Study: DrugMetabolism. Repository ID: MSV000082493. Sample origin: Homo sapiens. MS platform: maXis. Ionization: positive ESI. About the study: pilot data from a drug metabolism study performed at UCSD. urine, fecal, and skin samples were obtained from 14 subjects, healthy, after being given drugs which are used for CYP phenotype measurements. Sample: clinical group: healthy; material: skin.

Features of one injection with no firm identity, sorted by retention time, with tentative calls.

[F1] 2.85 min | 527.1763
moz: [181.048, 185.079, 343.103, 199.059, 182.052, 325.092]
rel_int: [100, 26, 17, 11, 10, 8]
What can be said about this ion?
[M+H]+ of C24H30O13; a weak lead is COc1cc(C(=O)OCC2OC(Oc3cc(OC)c(OC)c(OC)c3)C(O)C(O)C2O)cc(OC)c1O or something close to it. Estimated probability 0.53.
Peak formulas, by exact mass: 181.048 C9H9O4+; 185.079 C9H13O4+; 199.059 C9H11O5+; 325.092 C15H17O8+; 343.103 C15H19O9+
Possible structures for C24H30O13 [M+H]+ (probability): COc1cc(C(=O)OCC2OC(Oc3cc(OC)c(OC)c(OC)c3)C(O)C(O)C2O)cc(OC)c1O, p=0.12; COc1cc(OC)c(OC2OC(COC(=O)c3cc(OC)c(O)c(OC)c3)C(O)C(O)C2O)c(OC)c1 (in silico), p=0.04; other, p=0.84

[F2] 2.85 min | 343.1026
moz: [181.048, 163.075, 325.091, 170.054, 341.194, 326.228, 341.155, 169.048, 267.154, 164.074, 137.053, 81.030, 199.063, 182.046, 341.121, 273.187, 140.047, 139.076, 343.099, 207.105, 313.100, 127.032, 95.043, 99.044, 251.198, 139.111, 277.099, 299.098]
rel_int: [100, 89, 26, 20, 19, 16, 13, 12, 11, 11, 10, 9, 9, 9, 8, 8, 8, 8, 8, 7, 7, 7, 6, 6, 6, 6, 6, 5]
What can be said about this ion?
Ion formula probably C15H19O9+. A better scan would help confirm this. Estimated probability 0.77.
Peak formulas, by exact mass: 99.044 C5H7O2+; 139.076 C8H11O2+; 139.111 C9H15O+; 163.075 C10H11O2+; 169.048 C8H9O4+; 181.048 C9H9O4+; 325.091 C15H17O8+; 343.099 C15H19O9+ (precursor)

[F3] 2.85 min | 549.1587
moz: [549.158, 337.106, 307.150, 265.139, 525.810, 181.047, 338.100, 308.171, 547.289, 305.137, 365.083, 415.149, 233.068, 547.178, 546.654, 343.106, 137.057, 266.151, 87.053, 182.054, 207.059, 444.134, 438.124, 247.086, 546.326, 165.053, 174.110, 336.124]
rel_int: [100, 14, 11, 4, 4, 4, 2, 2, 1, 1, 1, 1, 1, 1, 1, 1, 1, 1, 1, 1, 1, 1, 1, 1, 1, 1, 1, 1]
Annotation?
Ion formula probably C24H30NaO13+. This ion alone may not settle the call. Estimated probability 0.71.
Peak formulas, by exact mass: 137.057 C6H10NaO2+; 265.139 C13H22NaO4+; 549.158 C24H30NaO13+ (precursor)

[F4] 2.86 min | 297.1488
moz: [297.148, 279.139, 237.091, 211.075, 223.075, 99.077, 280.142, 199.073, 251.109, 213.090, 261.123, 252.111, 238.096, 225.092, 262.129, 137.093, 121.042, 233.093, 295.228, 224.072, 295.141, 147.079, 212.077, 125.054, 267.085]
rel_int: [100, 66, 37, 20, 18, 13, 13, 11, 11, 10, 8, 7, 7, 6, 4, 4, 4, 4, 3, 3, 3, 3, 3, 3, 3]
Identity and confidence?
Likely formula C19H20O3 ([M+H]+, ion C19H21O3+). Estimated probability 0.83.
Peak formulas, by exact mass: 147.079 C10H11O+; 199.073 C13H11O2+; 211.075 C14H11O2+; 213.090 C14H13O2+; 223.075 C15H11O2+; 233.093 C17H13O+; 237.091 C16H13O2+; 279.139 C19H19O2+

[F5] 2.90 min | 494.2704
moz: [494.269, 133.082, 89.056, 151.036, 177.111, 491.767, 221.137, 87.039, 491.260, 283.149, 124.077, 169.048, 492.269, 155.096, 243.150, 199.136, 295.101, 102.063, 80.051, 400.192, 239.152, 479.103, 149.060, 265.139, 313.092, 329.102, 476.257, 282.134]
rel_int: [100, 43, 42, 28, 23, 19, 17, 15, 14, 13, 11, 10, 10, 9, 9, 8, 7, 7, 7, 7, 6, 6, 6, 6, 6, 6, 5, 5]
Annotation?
Ion formula probably C26H40NO8+. This ion alone may not settle the call.

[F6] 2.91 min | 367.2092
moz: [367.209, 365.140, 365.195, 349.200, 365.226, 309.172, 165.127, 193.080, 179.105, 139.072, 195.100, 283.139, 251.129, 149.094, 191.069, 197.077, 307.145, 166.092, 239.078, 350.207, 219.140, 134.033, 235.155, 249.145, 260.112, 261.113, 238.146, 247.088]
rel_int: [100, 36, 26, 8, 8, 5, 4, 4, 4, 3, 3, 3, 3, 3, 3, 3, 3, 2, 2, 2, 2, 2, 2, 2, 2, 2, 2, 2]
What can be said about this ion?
Ion formula probably C20H31O6+. A better scan would help confirm this.

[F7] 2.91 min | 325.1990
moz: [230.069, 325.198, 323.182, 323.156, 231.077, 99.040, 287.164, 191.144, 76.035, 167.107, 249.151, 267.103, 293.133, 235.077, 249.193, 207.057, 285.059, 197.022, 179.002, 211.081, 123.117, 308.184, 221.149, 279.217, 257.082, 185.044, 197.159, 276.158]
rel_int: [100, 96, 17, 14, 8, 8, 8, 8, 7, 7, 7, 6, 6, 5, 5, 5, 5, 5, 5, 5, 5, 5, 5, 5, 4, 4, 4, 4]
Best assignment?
Ion formula probably C16H30NaO5+. A better scan would help confirm this.

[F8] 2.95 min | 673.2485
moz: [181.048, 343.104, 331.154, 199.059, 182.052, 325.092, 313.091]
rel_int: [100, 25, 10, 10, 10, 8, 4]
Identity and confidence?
Ion formula probably C34H41O14+. Class: Tannins. Estimated probability 0.88.
Peak formulas, by exact mass: 181.048 C9H9O4+; 199.059 C9H11O5+; 313.091 C14H17O8+; 325.092 C15H17O8+; 331.154 C19H23O5+; 343.104 C15H19O9+

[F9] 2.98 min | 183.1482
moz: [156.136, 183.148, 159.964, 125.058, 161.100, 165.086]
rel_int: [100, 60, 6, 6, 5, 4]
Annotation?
Likely formula C10H18N2O ([M+H]+, ion C10H19N2O+). A better scan would help confirm this. Estimated probability 0.83.
Peak formulas, by exact mass: 156.136 C9H18NO+; 183.148 C10H19N2O+ (precursor)

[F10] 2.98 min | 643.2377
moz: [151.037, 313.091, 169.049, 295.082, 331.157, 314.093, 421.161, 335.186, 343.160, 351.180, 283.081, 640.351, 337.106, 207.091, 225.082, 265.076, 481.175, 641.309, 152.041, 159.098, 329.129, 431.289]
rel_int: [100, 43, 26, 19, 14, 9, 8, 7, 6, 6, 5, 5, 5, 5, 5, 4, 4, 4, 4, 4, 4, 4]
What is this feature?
Ion formula probably C33H39O13+. Class: Tannins. Estimated probability 0.70.
Peak formulas, by exact mass: 151.037 C8H7O3+; 169.049 C8H9O4+; 283.081 C13H15O7+; 295.082 C14H15O7+; 313.091 C14H17O8+; 329.129 C26H17+; 331.157 C12H27O10+; 335.186 C19H27O5+; 337.106 C20H17O5+; 343.160 C13H27O10+; 351.180 C19H27O6+; 421.161 C25H25O6+

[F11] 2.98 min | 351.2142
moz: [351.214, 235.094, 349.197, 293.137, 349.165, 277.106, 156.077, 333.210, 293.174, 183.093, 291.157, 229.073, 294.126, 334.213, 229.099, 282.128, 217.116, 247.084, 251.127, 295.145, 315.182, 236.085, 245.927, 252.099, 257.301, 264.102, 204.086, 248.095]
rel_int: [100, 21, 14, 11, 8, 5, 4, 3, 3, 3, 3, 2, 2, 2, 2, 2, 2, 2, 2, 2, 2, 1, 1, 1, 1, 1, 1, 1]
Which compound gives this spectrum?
Ion formula probably C20H31O5+. A better scan would help confirm this. Estimated probability 0.84.
Peak formulas, by exact mass: 235.094 C13H15O4+; 251.127 C14H19O4+; 291.157 C17H23O4+; 293.137 C16H21O5+; 293.174 C17H25O4+; 351.214 C20H31O5+ (precursor)

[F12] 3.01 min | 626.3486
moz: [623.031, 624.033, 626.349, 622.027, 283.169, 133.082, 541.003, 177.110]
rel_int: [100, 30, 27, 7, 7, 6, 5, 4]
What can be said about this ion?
Ion formula probably C32H52NO11+. A better scan would help confirm this. Much of the strong signal is not assigned to this ion.

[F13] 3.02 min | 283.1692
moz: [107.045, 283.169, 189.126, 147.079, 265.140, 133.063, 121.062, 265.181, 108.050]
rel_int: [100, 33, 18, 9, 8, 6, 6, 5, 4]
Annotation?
Ion formula probably C19H23O2+. A better scan would help confirm this. Much of the strong signal is not assigned to this ion.

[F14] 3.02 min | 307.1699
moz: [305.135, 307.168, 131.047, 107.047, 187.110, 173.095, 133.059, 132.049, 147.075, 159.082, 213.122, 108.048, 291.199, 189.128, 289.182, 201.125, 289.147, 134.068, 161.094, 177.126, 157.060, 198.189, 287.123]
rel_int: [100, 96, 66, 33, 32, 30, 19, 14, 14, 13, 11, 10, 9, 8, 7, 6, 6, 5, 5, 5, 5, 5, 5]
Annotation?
Ion formula C21H23O2+; adduct and structure open. A better scan would help confirm this.

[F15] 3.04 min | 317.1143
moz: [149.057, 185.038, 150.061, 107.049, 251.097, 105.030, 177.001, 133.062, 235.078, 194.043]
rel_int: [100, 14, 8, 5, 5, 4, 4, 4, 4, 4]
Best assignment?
Likely formula C19H18O3 ([M+Na]+, ion C19H18NaO3+). This ion alone may not settle the call. Estimated probability 0.74.
Peak formulas, by exact mass: 105.030 C5H6NaO+; 107.049 C7H7O+; 133.062 C7H10NaO+

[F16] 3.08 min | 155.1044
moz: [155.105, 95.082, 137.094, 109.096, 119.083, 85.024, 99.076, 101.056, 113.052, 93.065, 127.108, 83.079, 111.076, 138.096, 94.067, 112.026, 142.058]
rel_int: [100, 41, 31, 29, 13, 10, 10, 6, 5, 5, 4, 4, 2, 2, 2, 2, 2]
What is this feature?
Neutral losses: H2O to 137.094, 2 H2O to 119.083.

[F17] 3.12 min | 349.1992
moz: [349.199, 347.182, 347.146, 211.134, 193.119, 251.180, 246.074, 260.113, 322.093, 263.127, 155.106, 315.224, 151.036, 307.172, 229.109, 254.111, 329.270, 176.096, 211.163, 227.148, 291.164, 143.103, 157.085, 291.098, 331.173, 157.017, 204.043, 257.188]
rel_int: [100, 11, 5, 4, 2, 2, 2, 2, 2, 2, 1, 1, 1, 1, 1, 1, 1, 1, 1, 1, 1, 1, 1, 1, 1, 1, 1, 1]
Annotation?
Ion formula probably C20H29O5+. A better scan would help confirm this.

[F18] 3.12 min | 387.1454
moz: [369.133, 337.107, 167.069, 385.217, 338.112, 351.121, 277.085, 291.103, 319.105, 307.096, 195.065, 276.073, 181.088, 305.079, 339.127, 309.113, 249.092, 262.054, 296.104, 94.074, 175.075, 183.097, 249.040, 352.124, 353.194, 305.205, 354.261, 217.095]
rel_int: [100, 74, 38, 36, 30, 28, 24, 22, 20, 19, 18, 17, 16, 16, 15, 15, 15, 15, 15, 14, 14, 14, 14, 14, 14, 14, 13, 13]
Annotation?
Ion formula probably C21H23O7+. Estimated probability 0.53.
Peak formulas, by exact mass: 167.069 C9H11O3+; 175.075 C11H11O2+; 195.065 C10H11O4+; 249.040 C12H9O6+; 249.092 C17H13O2+; 277.085 C18H13O3+; 291.103 C19H15O3+; 305.079 C19H13O4+; 307.096 C19H15O4+; 309.113 C19H17O4+; 337.107 C20H17O5+; 351.121 C21H19O5+; 369.133 C21H21O6+

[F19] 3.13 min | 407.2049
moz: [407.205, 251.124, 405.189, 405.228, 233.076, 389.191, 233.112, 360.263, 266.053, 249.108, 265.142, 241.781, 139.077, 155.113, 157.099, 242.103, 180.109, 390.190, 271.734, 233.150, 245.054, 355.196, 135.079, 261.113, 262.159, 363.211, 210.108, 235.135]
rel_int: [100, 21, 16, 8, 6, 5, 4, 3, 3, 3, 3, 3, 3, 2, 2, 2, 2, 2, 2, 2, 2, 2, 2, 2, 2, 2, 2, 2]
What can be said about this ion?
Ion formula probably C22H31O7+. A better scan would help confirm this.
